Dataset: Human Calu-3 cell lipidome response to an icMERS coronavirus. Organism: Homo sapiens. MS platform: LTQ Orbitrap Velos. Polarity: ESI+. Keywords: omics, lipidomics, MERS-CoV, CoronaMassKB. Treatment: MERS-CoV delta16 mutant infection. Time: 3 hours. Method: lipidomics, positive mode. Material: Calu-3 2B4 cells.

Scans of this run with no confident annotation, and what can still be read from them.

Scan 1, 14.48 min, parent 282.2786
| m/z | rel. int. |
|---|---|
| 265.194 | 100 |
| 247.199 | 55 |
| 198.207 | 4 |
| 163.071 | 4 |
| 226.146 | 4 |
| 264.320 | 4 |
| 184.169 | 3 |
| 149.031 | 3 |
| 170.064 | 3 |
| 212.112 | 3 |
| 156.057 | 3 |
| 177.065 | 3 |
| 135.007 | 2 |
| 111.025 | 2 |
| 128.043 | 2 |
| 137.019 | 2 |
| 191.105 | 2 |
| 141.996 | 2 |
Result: Tentative composition C18H36NO+. Much of the strong signal is not assigned to this ion.

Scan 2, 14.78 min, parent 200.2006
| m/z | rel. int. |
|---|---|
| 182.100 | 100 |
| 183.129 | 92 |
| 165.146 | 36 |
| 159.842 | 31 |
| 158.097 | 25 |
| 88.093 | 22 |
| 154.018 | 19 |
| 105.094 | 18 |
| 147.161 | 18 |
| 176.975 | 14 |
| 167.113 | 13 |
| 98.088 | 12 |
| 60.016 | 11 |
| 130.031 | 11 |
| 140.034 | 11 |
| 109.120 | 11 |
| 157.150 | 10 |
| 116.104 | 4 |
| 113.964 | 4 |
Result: Tentative composition C12H26NO+.

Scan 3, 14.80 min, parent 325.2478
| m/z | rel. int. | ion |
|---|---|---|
| 114.091 | 100 | C6H12NO+ |
| 307.264 | 82 |  |
| 91.054 | 75 | C7H7+ |
| 205.101 | 62 |  |
| 290.212 | 60 | C18H28NO2+ (H2O + NH3 lost) |
| 307.148 | 50 |  |
| 229.101 | 46 |  |
| 95.085 | 45 | C7H11+ |
| 149.133 | 43 | C11H17+ (C7H16N2O3 lost) |
| 262.216 | 43 | C17H28NO+ (CH5NO2 lost) |
| 105.033 | 42 | C7H5O+ |
| 182.118 | 40 | C10H16NO2+ (C8H17NO lost) |
| 109.101 | 40 | C8H13+ |
| 105.070 | 35 | C8H9+ |
| 135.117 | 29 | C10H15+ (C8H18N2O3 lost) |
| 253.216 | 29 | C16H29O2+ (C2H4N2O lost) |
| 93.069 | 25 | C7H9+ |
| 271.226 | 25 | C16H31O3+ (C2H2N2 lost) |
| 100.075 | 23 | C5H10NO+ |
| 277.216 | 22 |  |
| 265.169 | 22 |  |
| 247.114 | 20 |  |
Result: Tentative composition C18H33N2O3+. A better scan would help confirm this.

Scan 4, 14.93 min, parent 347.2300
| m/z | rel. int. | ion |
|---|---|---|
| 347.230 | 100 | precursor |
| 220.131 | 48 | C11H19NNaO2+ (C7H13NO lost) |
| 234.146 | 47 | C12H21NNaO2+ (C6H11NO lost) |
| 248.162 | 27 | C13H23NNaO2+ (C5H9NO lost) |
| 206.115 | 14 | C10H17NNaO2+ (C8H15NO lost) |
| 262.177 | 10 | C14H25NNaO2+ (C4H7NO lost) |
| 221.126 | 9 | C10H18N2NaO2+ (C8H14O lost) |
| 300.231 | 7 |  |
| 235.142 | 7 | C11H20N2NaO2+ (C7H12O lost) |
| 188.104 | 4 | C10H15NNaO+ (C8H17NO2 lost) |
| 329.219 | 3 | C18H30N2NaO2+ (H2O lost) |
| 287.172 | 2 | C15H24N2NaO2+ (C3H8O lost) |
| 174.089 | 2 | C9H13NNaO+ (C9H19NO2 lost) |
| 273.159 | 2 |  |
| 206.977 | 2 |  |
| 202.121 | 2 |  |
| 216.136 | 1 |  |
| 192.101 | 1 |  |
| 160.073 | 1 |  |
| 207.988 | 1 |  |
| 287.140 | 1 |  |
| 181.025 | 1 |  |
Result: Tentative composition C18H32N2NaO3+.

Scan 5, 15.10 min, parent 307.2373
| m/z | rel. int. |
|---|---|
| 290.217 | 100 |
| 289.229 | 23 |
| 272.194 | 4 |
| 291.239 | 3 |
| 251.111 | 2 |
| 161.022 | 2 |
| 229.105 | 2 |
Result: The ion is C18H31N2O2+. A better scan would help confirm this. Much of the strong signal is not assigned to this ion.

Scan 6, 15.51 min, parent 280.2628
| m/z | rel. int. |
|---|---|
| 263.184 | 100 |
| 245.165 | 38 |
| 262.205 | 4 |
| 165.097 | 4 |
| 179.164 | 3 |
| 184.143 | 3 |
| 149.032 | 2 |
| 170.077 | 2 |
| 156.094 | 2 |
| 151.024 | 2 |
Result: The ion is C18H34NO+. Another ion of the same compound would help confirm this. Much of the strong signal is not assigned to this ion.

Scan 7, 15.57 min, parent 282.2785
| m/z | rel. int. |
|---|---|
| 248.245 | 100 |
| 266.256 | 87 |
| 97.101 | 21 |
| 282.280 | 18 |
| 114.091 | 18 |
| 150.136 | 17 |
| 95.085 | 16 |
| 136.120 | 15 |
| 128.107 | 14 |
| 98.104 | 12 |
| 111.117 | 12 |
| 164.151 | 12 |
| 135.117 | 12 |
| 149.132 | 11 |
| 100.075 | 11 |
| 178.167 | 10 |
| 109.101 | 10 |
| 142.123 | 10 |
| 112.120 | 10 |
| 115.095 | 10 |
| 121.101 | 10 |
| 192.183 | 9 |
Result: The ion is C18H36NO+. Much of the strong signal is not assigned to this ion.

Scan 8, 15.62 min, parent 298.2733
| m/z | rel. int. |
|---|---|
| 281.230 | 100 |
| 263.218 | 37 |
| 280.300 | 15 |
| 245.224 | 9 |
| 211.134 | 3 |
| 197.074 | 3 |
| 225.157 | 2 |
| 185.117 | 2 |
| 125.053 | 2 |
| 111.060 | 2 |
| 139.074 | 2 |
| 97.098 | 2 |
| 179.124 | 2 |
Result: Tentative composition C18H36NO2+. A better scan would help confirm this. Much of the strong signal is not assigned to this ion.

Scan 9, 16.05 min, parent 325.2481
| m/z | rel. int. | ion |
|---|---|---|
| 105.033 | 100 | C7H5O+ |
| 205.102 | 30 |  |
| 229.101 | 29 |  |
| 95.085 | 19 | C7H11+ |
| 262.215 | 19 | C17H28NO+ (CH5NO2 lost) |
| 91.054 | 13 | C7H7+ |
| 266.988 | 13 |  |
| 221.094 | 13 |  |
| 109.101 | 13 | C8H13+ |
| 307.262 | 13 |  |
| 105.070 | 11 | C8H9+ |
| 247.112 | 10 |  |
| 163.112 | 10 | C11H15O+ (C7H18N2O2 lost) |
| 123.116 | 10 | C9H15+ |
| 128.954 | 9 |  |
| 224.976 | 9 |  |
| 97.101 | 9 | C7H13+ |
| 93.070 | 8 | C7H9+ |
| 307.149 | 7 |  |
| 151.111 | 7 | C10H15O+ (C8H18N2O2 lost) |
| 207.211 | 6 | C15H27+ (C3H6N2O3 lost) |
| 253.213 | 6 |  |
Result: Tentative composition C18H33N2O3+.

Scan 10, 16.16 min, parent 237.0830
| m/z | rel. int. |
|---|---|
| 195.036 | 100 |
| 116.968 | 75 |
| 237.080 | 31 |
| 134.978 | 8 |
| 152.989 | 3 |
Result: Reads as calcium adduct ion (CaC8H21O3S+).

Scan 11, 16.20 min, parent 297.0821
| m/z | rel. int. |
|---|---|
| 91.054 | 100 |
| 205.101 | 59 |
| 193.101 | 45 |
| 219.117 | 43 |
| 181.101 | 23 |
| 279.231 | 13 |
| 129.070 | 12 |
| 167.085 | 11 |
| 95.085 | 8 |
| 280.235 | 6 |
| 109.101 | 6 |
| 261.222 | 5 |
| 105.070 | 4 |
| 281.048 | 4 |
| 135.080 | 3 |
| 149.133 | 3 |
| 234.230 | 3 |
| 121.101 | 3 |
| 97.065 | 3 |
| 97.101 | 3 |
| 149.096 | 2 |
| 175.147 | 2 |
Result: Fragments with one fitting formula: 95.085 C7H11+, 91.054 C7H7+. No formula scored well. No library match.

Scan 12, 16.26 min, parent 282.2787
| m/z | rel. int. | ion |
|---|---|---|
| 282.279 | 100 | precursor |
| 247.242 | 36 | C18H31+ (H2O + NH3 lost) |
| 265.253 | 32 | C18H33O+ (NH3 lost) |
| 97.101 | 13 | C7H13+ (C11H23NO lost) |
| 135.117 | 11 | C10H15+ (C8H21NO lost) |
| 114.091 | 11 | C6H12NO+ (C12H24 lost) |
| 149.132 | 10 | C11H17+ (C7H19NO lost) |
| 111.117 | 9 | C8H15+ (C10H21NO lost) |
| 128.107 | 9 | C7H14NO+ (C11H22 lost) |
| 95.085 | 7 | C7H11+ (C11H25NO lost) |
| 109.101 | 7 | C8H13+ (C10H23NO lost) |
| 163.148 | 7 |  |
| 121.101 | 6 | C9H13+ (C9H23NO lost) |
| 100.075 | 6 | C5H10NO+ (C13H26 lost) |
| 142.123 | 6 | C8H16NO+ (C10H20 lost) |
| 177.164 | 5 |  |
| 125.096 | 5 | C8H13O+ (C10H23N lost) |
| 156.138 | 5 | C9H18NO+ (C9H18 lost) |
| 111.080 | 5 | C7H11O+ (C11H25N lost) |
| 123.117 | 5 | C9H15+ (C9H21NO lost) |
| 170.154 | 4 | C10H20NO+ (C8H16 lost) |
| 139.112 | 4 | C9H15O+ (C9H21N lost) |
Result: A weak lead: FA 18:1 amide, C18H35NO, [M+H]+.

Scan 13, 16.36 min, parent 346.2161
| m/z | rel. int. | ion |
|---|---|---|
| 207.117 | 100 | C16H15+ (C8H13NO lost) |
| 131.085 | 81 | C10H11+ |
| 91.054 | 23 | C7H7+ |
| 129.070 | 19 | C10H9+ |
| 117.070 | 16 | C9H9+ |
| 206.977 | 9 |  |
| 128.954 | 9 |  |
| 164.921 | 8 |  |
| 262.996 | 7 |  |
| 335.100 | 6 |  |
| 286.024 | 6 |  |
Result: Tentative composition C24H28NO+.

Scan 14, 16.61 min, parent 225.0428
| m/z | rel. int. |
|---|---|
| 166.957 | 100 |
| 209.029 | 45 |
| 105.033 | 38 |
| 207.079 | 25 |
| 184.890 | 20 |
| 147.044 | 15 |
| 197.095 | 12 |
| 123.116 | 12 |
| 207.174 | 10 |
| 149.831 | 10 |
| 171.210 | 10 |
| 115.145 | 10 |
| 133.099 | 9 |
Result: No formula scored well. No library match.

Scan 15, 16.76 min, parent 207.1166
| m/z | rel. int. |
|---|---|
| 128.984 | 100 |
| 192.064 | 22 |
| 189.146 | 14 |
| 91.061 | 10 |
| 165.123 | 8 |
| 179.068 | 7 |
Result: The ion is C16H15+. A better scan would help confirm this. Much of the strong signal is not assigned to this ion.
